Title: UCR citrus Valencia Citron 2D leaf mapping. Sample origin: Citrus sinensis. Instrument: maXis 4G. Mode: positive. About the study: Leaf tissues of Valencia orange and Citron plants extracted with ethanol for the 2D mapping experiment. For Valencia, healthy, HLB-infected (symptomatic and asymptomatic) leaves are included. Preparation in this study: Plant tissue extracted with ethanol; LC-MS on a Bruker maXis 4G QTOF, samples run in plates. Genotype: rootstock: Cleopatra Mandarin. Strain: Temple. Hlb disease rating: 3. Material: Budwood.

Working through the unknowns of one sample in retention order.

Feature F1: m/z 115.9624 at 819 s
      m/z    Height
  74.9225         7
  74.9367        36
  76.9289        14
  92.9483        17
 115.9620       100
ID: Likely inorganic or metal-containing ion.

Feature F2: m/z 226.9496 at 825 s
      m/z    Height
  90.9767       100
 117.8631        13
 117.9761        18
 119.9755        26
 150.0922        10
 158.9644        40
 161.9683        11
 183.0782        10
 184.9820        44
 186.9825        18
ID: Likely inorganic or metal-containing ion. This scan alone may not settle the call.

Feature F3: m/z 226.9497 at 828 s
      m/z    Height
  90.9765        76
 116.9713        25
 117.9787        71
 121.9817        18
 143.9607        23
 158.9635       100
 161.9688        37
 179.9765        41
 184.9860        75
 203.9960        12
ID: Likely inorganic or metal-containing ion.

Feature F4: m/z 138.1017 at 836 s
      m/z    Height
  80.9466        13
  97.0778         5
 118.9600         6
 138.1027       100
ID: Best ion formula, uncertain: C7H12N3+. This scan alone may not settle the call.

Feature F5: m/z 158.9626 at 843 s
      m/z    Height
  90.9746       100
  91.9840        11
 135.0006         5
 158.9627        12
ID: Reads as salt cluster ion (C2H2O4Na3+). This scan alone may not settle the call.

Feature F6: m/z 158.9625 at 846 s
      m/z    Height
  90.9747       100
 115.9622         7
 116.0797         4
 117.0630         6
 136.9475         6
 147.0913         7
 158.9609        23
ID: Reads as salt cluster ion (C2H2O4Na3+). This scan alone may not settle the call.

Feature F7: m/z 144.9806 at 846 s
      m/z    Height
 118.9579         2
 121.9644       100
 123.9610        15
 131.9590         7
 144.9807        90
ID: Likely inorganic or metal-containing ion.

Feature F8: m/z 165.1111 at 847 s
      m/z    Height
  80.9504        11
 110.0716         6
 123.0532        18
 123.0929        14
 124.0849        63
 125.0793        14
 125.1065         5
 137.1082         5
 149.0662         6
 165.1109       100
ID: Not annotated.
